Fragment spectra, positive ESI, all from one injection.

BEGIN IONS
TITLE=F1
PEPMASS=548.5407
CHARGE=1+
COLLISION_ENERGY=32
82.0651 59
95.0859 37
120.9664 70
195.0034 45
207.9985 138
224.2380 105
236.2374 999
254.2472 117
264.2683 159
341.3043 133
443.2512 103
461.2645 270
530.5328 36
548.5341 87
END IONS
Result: Tentatively the lipid Cer 36:1;O2 (C36H71NO3, [M+H-H2O]+). (p = 0.64) The spectrum may be mixed. Observed at 18.9 min.
Annotated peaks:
  m/z 548.5341 precursor
  m/z 264.2683 C18H34N+
  m/z 254.2472 C16H32NO+
  m/z 236.2374 C16H30N+
  m/z 224.2380 C15H30N+
  m/z 82.0651 C5H8N+

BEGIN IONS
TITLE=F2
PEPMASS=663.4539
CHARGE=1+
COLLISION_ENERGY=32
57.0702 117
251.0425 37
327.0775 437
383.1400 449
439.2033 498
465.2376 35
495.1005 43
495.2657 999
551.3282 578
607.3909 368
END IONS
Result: [M+H]+ of C42H63O4P; probably Tris(2,4-di-tert-butylphenyl)phosphate, CC(C)(C)c1ccc(OP(=O)(Oc2ccc(C(C)(C)C)cc2C(C)(C)C)Oc2ccc(C(C)(C)C)cc2C(C)(C)C)c(C(C)(C)C)c1 or a near isomer. (p = 0.80). Observed at 18.9 min.
Annotated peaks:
  m/z 607.3909 C38H56O4P+
  m/z 551.3282 C34H48O4P+
  m/z 495.2657 C30H40O4P+
  m/z 439.2033 C26H32O4P+
  m/z 383.1400 C22H24O4P+
  m/z 327.0775 C18H16O4P+
  m/z 57.0702 C4H9+
Candidates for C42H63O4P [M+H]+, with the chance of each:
  Tris(2,4-di-tert-butylphenyl)phosphate, CC(C)(C)c1ccc(OP(=O)(Oc2ccc(C(C)(C)C)cc2C(C)(C)C)Oc2ccc(C(C)(C)C)cc2C(C)(C)C)c(C(C)(C)C)c1 (0.46)
  tris(3,5-ditert-butylphenyl) phosphate, CC(C)(C)c1cc(OP(=O)(Oc2cc(C(C)(C)C)cc(C(C)(C)C)c2)Oc2cc(C(C)(C)C)cc(C(C)(C)C)c2)cc(C(C)(C)C)c1 (0.05)
  tris[2-(2,4,4-trimethylpentan-2-yl)phenyl] phosphate, CC(C)(C)CC(C)(C)c1ccccc1OP(=O)(Oc1ccccc1C(C)(C)CC(C)(C)C)Oc1ccccc1C(C)(C)CC(C)(C)C (0.05)
  something else (0.44)

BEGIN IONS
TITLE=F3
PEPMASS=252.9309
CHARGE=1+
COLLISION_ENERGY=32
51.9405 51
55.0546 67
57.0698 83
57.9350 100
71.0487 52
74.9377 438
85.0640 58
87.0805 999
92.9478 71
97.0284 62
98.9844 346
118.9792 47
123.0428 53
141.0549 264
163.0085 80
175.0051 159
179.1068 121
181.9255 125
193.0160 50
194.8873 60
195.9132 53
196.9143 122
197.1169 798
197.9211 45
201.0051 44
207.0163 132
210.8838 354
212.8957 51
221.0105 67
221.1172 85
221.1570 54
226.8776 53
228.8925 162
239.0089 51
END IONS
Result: Mass differences fit C3H6 to 210.8838. The spectrum may be mixed. Observed at 18.9 min.

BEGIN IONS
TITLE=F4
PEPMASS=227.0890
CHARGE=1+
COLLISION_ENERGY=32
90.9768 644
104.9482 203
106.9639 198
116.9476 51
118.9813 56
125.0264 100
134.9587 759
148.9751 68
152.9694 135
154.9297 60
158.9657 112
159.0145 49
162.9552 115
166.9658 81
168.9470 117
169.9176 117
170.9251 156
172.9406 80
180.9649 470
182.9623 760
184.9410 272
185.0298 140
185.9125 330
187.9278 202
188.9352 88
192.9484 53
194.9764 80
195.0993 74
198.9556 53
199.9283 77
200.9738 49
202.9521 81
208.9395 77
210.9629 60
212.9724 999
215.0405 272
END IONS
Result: Reads as inorganic or metal-containing ion. (p = 0.80) The spectrum may be mixed. Observed at 18.9 min.

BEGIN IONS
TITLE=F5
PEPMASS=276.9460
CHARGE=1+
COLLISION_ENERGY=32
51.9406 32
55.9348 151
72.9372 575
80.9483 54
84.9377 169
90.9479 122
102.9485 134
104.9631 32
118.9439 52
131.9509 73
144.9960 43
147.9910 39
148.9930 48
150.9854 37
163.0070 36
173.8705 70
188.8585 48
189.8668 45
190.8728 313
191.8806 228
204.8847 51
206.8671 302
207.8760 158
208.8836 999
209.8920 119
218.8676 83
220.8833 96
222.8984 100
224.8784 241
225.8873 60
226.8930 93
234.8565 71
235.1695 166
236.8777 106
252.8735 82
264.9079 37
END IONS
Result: Reads as inorganic or metal-containing ion. (p = 0.80). Observed at 18.9 min.

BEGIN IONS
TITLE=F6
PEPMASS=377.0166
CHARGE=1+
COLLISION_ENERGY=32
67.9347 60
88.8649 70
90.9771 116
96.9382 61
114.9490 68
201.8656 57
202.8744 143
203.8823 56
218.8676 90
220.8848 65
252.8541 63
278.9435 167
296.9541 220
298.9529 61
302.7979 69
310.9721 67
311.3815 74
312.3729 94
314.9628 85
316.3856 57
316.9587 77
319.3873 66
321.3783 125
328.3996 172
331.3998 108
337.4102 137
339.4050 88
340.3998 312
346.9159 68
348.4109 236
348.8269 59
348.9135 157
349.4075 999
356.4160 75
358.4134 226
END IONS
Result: Reads as inorganic or metal-containing ion. This scan alone may not settle the call. (p = 0.78). Observed at 18.9 min.

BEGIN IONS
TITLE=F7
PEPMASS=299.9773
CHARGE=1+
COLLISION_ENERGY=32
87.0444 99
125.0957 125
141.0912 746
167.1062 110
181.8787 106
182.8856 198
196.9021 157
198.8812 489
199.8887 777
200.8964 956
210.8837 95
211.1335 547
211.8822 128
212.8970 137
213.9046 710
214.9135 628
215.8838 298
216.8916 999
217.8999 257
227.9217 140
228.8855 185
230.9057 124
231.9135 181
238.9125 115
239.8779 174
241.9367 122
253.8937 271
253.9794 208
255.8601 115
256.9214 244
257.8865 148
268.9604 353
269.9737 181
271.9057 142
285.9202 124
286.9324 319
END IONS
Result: Reads as inorganic or metal-containing ion. (p = 0.80) The spectrum may be mixed. Observed at 18.9 min.

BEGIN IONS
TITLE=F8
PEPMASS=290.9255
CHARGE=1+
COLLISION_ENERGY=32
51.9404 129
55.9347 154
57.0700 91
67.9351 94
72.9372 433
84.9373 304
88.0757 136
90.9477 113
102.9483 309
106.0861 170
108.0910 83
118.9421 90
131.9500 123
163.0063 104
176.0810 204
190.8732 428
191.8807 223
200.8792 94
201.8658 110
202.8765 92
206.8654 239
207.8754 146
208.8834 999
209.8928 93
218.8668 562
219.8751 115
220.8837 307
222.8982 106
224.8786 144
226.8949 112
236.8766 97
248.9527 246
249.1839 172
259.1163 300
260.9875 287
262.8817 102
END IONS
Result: Reads as inorganic or metal-containing ion. (p = 0.80) The spectrum may be mixed. Observed at 18.9 min.

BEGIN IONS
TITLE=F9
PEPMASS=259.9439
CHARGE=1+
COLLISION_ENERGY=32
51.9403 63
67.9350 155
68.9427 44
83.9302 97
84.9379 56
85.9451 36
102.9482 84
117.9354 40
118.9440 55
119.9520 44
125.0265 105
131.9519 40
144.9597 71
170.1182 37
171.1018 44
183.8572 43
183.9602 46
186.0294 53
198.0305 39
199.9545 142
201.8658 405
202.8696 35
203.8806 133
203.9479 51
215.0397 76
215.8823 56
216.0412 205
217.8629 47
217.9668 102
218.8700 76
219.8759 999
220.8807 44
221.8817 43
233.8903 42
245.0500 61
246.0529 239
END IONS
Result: Reads as inorganic or metal-containing ion. (p = 0.80) The spectrum may be mixed. Observed at 18.9 min.

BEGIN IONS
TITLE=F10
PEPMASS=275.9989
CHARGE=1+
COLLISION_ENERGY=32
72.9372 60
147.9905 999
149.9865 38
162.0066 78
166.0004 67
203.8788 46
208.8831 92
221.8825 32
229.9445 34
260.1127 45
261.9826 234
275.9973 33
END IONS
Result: Reads as inorganic or metal-containing ion. (p = 0.80). Observed at 18.9 min.

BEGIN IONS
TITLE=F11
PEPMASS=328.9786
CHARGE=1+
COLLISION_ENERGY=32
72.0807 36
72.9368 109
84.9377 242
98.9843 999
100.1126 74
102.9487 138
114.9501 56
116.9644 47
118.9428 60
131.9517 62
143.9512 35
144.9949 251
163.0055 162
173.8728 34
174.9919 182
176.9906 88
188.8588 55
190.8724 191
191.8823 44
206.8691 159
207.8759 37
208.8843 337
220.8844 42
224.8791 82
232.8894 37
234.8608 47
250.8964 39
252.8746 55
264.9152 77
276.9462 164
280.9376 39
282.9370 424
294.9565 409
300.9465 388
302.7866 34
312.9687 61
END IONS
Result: Reads as inorganic or metal-containing ion. (p = 0.80). Observed at 18.9 min.

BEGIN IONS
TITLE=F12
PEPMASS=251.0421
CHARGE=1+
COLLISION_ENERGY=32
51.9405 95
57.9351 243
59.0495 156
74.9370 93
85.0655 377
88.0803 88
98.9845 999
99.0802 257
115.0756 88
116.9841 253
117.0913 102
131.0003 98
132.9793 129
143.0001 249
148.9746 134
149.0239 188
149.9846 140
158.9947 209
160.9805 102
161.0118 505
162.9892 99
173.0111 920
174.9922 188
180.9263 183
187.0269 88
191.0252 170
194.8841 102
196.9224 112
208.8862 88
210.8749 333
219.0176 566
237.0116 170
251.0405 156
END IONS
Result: By mass alone: 115.0756 C6H11O2+, 99.0802 C6H11O+, 59.0495 C3H7O+. The spectrum may be mixed. Observed at 18.9 min.

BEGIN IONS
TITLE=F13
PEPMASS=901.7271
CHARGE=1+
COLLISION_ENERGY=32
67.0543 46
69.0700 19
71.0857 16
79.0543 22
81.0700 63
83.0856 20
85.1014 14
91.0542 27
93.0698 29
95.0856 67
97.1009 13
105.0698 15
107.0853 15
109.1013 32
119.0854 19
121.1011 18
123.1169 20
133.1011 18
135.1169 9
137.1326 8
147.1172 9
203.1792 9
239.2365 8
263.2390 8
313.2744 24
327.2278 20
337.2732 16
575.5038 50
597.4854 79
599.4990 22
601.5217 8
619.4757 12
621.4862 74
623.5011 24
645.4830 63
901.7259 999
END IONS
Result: Tentative composition C57H98NaO6+. Observed at 18.9 min.
Annotated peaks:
  m/z 901.7259 precursor
  m/z 623.5011 C39H68NaO4+
  m/z 601.5217 C39H69O4+
  m/z 597.4854 C37H66NaO4+
  m/z 575.5038 C37H67O4+
  m/z 337.2732 C21H37O3+
  m/z 313.2744 C19H37O3+
  m/z 239.2365 C16H31O+
  m/z 203.1792 C15H23+
  m/z 147.1172 C11H15+
  m/z 137.1326 C10H17+
  m/z 135.1169 C10H15+
  m/z 133.1011 C10H13+
  m/z 123.1169 C9H15+
  m/z 121.1011 C9H13+
  m/z 119.0854 C9H11+
  m/z 109.1013 C8H13+
  m/z 107.0853 C8H11+
  m/z 105.0698 C8H9+
  m/z 97.1009 C7H13+
  m/z 95.0856 C7H11+
  m/z 93.0698 C7H9+
  m/z 91.0542 C7H7+
  m/z 85.1014 C6H13+
  m/z 83.0856 C6H11+
  m/z 81.0700 C6H9+
  m/z 79.0543 C6H7+
  m/z 71.0857 C5H11+
  m/z 69.0700 C5H9+
  m/z 67.0543 C5H7+

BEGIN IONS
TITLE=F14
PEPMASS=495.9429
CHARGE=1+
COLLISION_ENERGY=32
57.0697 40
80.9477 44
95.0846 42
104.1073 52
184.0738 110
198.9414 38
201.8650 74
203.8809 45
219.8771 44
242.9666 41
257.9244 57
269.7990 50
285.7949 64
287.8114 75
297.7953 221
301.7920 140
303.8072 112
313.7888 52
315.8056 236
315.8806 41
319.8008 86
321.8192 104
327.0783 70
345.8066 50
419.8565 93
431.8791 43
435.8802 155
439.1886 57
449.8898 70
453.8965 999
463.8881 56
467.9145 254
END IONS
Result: Reads as inorganic or metal-containing ion. (p = 0.80). Observed at 18.9 min.

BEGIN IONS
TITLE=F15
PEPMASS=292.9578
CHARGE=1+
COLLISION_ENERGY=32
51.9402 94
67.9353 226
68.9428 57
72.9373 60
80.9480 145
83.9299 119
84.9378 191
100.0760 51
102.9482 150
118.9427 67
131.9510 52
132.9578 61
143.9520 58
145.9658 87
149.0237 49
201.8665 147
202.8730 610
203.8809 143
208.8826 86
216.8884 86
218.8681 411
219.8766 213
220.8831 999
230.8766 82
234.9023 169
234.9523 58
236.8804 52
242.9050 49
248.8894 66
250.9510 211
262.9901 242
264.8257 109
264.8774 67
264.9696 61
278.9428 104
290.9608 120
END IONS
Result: Reads as inorganic or metal-containing ion. (p = 0.80). Observed at 18.9 min.

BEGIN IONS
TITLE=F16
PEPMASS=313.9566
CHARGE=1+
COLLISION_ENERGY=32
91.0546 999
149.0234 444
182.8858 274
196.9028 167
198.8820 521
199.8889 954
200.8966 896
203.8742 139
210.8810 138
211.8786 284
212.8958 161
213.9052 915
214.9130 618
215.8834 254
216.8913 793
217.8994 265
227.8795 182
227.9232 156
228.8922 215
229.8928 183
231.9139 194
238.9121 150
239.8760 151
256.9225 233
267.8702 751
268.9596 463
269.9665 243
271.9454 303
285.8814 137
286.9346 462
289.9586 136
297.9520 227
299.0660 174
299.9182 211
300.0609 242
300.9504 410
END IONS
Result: Reads as inorganic or metal-containing ion. (p = 0.80). Observed at 18.9 min.

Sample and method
Organism: Homo sapiens
Instrument: Thermo Q Exactive HF-X Orbitrap
Preparation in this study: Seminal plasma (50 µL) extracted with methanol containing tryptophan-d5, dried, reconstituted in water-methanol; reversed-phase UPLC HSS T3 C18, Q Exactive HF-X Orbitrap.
Clinical group: low semen quality
Material: seminal plasma
Birth outcome: Not-live birth
Sample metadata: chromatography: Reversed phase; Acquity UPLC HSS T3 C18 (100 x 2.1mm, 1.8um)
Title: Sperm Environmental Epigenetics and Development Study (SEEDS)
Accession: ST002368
